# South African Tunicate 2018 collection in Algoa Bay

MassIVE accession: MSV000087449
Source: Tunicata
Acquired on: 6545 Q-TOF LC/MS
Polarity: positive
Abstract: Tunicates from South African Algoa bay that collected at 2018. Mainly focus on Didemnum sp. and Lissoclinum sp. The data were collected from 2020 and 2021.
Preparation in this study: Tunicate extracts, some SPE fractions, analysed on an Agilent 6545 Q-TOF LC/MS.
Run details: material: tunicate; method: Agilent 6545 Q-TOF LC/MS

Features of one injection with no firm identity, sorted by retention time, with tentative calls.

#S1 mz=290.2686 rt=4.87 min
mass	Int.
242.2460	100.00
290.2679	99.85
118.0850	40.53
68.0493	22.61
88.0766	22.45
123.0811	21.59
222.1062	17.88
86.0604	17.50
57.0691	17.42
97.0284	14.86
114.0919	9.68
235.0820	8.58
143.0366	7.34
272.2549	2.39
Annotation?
Ion formula C16H36NO3+; adduct and structure open. This scan alone may not settle the call.

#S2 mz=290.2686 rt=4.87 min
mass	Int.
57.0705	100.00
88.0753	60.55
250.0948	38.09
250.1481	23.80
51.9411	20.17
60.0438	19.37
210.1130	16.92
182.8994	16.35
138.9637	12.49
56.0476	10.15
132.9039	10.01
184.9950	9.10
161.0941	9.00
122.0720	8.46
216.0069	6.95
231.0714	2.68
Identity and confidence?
Peaks explained: 88.0753 C4H10NO+, 57.0705 C4H9+. Likely formula C16H35NO3 ([M+H]+, ion C16H36NO3+).

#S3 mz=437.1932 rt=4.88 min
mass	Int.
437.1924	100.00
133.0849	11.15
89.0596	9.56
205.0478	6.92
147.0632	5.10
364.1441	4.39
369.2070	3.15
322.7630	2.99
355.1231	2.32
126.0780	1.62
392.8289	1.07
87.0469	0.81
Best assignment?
Ion formula probably C24H30NaO6+. This scan alone may not settle the call.
Structure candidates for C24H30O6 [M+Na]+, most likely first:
Eplerenone, COC(=O)C1CC2=CC(=O)CCC2(C)C23OC2CC2(C)C(CCC24CCC(=O)O4)C13, p=0.13
something else, p=0.87

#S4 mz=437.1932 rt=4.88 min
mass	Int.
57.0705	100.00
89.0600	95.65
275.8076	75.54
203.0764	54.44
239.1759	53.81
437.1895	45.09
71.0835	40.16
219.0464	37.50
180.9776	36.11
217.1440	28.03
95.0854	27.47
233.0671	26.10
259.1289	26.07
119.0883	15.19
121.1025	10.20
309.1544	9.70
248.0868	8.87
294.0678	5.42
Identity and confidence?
Ion formula probably C24H30NaO6+. This scan alone may not settle the call.

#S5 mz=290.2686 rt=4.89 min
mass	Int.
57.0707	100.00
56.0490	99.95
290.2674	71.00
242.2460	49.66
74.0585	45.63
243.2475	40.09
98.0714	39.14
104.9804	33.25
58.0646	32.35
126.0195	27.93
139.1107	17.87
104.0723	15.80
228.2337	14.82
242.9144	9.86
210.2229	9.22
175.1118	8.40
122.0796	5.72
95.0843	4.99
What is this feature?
Likely formula C16H35NO3 ([M+H]+, ion C16H36NO3+).

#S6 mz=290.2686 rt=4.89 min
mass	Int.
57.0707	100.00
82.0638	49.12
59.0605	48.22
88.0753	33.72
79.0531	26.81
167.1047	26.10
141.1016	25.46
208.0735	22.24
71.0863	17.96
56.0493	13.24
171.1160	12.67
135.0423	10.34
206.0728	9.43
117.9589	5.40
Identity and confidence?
Ion formula probably C16H36NO3+. This scan alone may not settle the call.

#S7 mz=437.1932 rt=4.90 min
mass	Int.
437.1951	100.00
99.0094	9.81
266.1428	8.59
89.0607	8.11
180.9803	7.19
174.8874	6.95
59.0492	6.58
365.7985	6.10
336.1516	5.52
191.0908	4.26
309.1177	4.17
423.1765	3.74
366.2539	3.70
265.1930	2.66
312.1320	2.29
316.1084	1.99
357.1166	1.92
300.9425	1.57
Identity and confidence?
Ion formula probably C24H30NaO6+. This scan alone may not settle the call.

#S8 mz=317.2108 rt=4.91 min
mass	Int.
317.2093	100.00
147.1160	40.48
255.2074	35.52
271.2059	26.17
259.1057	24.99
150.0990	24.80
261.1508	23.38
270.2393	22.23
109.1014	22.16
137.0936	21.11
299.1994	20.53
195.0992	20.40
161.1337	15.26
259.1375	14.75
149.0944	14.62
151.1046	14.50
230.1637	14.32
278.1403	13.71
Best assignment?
Mass differences fit H2O to 299.1994, CH2O2 to 271.2059. Peaks explained: 271.2059 C19H27O+, 147.1160 C11H15+, 109.1014 C8H13+. Likely formula C20H28O3 ([M+H]+, ion C20H29O3+). Some main peaks are unassigned, so the spectrum may be mixed.

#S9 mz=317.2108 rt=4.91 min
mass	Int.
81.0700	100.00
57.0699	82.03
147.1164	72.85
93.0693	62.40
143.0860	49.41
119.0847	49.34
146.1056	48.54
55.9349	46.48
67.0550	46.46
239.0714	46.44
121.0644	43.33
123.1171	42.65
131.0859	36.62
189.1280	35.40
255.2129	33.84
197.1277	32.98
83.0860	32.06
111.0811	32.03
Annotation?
Peaks explained: 81.0700 C6H9+, 57.0699 C4H9+. Likely formula C20H28O3 ([M+H]+, ion C20H29O3+).
Structure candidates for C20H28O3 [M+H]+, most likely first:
hydroxyretinoate, CC(C=CC1=C(C)C(O)CCC1(C)C)=CC=CC(C)=CC(=O)O, p=0.49
CC(C)(O)c1ccc2c(c1)CCC1C(C)(C(=O)O)CCCC21C, p=0.08
CC(C)c1ccc2c(c1)C(O)CC1C(C)(C(=O)O)CCCC21C, p=0.05
something else, p=0.38

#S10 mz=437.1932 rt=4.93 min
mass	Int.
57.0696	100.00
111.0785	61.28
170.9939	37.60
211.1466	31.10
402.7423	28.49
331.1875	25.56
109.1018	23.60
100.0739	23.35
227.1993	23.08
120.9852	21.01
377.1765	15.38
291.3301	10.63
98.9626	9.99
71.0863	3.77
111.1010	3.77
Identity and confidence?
Ion formula probably C24H30NaO6+. This scan alone may not settle the call.

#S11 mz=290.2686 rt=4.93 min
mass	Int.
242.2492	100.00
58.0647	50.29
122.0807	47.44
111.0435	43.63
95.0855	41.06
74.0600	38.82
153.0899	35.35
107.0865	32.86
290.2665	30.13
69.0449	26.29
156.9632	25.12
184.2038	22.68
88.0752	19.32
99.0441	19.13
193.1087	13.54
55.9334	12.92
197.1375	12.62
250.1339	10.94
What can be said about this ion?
Fragments: 122.0807 C4H12NO3+, 58.0647 C3H8N+. Ion formula probably C16H36NO3+.

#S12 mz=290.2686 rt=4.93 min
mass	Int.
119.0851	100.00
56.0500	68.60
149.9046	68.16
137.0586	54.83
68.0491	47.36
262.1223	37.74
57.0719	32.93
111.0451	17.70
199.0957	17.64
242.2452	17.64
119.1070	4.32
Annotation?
Ion formula probably C16H36NO3+. This scan alone may not settle the call.

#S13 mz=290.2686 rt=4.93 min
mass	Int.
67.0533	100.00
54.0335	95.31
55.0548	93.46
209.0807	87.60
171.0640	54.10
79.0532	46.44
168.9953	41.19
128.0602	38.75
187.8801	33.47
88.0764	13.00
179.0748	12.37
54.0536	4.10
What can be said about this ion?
Assigned ions: 67.0533 C5H7+, 55.0548 C4H7+, 54.0335 C3H4N+. Ion formula probably C16H36NO3+.
Structure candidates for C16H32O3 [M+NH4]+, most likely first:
16-hydroxypalmitic acid, O=C(O)CCCCCCCCCCCCCCCO, p=0.30
something else, p=0.70

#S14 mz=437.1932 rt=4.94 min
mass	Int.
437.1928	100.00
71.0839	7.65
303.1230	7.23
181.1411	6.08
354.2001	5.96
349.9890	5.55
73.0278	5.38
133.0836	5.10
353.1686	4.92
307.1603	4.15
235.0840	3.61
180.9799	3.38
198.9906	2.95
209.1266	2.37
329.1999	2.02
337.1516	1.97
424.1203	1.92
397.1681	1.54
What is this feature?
Ion formula probably C24H30NaO6+. This scan alone may not settle the call.

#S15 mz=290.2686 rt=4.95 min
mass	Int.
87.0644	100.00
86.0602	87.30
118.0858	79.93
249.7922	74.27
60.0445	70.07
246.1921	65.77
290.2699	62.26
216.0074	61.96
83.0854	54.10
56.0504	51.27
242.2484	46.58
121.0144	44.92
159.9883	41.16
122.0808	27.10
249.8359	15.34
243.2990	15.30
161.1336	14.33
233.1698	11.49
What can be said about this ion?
Ion formula C16H36NO3+; adduct and structure open. This scan alone may not settle the call.

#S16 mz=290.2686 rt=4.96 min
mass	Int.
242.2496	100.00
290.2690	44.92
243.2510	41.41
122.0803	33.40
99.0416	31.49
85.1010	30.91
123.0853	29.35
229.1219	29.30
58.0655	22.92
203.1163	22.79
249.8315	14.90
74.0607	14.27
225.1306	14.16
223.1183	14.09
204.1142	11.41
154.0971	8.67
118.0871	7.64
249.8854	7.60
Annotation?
Main product ions: 122.0803 C4H12NO3+, 85.1010 C6H13+. Ion formula probably C16H36NO3+.

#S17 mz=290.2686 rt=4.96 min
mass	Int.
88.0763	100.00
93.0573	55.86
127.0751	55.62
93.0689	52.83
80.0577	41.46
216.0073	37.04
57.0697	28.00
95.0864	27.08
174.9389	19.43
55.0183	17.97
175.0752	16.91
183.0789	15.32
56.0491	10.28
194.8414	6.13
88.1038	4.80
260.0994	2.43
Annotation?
Assigned ions: 127.0751 C7H11O2+, 93.0689 C7H9+, 88.0763 C4H10NO+, 57.0697 C4H9+. Ion formula probably C16H36NO3+.
Structure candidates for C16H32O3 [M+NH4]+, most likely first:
hydroxyhexadecanoate, CCCCCCCCCCCCCCC(O)C(=O)O, p=0.30
hexadecaneperoxoic acid, CCCCCCCCCCCCCCCC(=O)OO, p=0.07
methyl 15-hydroxypentadecanoate, COC(=O)CCCCCCCCCCCCCCO, p=0.06
6-hydroxyhexadecanoic acid, CCCCCCCCCCC(O)CCCCC(=O)O, p=0.04
something else, p=0.53

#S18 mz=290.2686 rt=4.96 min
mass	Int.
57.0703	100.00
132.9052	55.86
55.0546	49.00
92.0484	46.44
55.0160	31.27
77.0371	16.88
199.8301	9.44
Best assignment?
Assigned ions: 57.0703 C4H9+, 55.0546 C4H7+. Ion formula C16H36NO3+; adduct and structure open.

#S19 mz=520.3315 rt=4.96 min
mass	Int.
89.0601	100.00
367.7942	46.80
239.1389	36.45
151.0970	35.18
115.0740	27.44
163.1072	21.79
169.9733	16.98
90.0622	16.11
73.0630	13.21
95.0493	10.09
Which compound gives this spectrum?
Ion formula C22H50NO12+; adduct and structure open. This scan alone may not settle the call.

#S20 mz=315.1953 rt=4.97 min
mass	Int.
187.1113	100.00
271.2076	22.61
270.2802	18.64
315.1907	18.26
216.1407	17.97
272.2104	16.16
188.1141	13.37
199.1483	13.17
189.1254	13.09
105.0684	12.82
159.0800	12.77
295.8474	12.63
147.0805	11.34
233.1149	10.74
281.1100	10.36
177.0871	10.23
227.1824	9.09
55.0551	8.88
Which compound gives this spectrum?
[M+H]+ of C20H26O3; probably CC(C)c1ccc2c(c1)C(=O)CC1C(C)(C(=O)O)CCCC21C or a near isomer.

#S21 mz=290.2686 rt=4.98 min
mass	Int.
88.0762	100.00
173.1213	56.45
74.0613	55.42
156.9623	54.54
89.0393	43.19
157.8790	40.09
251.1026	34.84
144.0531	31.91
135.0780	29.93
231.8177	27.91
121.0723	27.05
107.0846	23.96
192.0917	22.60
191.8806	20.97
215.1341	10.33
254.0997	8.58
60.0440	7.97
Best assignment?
Fragment formulas: 107.0846 C8H11+, 88.0762 C4H10NO+, 60.0440 C2H6NO+. Ion formula probably C16H36NO3+. Some main peaks are unassigned, so the spectrum may be mixed.

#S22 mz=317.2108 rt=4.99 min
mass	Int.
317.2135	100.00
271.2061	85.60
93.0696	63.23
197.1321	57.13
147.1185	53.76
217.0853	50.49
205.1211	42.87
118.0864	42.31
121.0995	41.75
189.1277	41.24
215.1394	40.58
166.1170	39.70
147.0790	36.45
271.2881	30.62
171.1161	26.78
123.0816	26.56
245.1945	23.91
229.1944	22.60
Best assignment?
Mass differences fit CH2O2 to 271.2061. Low-mass fragments fit 171.1161 C13H15+, 93.0696 C7H9+.

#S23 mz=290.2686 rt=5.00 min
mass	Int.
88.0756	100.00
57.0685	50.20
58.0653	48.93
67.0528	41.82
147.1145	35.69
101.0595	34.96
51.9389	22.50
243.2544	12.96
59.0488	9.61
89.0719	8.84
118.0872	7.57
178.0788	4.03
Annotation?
Peaks explained: 88.0756 C4H10NO+, 58.0653 C3H8N+. Ion formula probably C16H36NO3+.
Structure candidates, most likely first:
16-hydroxypalmitic acid, O=C(O)CCCCCCCCCCCCCCCO as [M+NH4]+, p=0.30
hydroxyhexadecanoate, CCCCCCCCCCCCCCC(O)C(=O)O as [M+NH4]+, p=0.08
N,N-bis(2-hydroxyethyl)dodecan-1-amine oxide, CCCCCCCCCCCC[N+]([O-])(CCO)CCO as [M+H]+, p=0.05
something else, p=0.57

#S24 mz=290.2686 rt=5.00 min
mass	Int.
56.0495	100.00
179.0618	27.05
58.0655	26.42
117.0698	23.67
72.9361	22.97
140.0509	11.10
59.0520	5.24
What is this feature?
Peaks explained: 58.0655 C3H8N+, 56.0495 C3H6N+. Ion formula probably C16H36NO3+.
Structure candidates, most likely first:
16-hydroxypalmitic acid, O=C(O)CCCCCCCCCCCCCCCO as [M+NH4]+, p=0.30
15-hydroxyhexadecanoate, CC(O)CCCCCCCCCCCCCC(=O)O as [M+NH4]+, p=0.06
CC(C)NC(COC(C)C)(COC(C)C)COC(C)C as [M+H]+, p=0.03
something else, p=0.61

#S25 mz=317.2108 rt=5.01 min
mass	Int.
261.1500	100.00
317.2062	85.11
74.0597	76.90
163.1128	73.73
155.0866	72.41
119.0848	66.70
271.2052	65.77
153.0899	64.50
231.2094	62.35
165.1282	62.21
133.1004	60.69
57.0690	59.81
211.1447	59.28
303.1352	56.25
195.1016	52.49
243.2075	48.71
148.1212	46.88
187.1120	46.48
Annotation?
Mass differences fit CH2O2 to 271.2052, C3H2O3 to 231.2094. Low-mass fragments fit 133.1004 C10H13+, 119.0848 C9H11+, 74.0597 C3H8NO+.
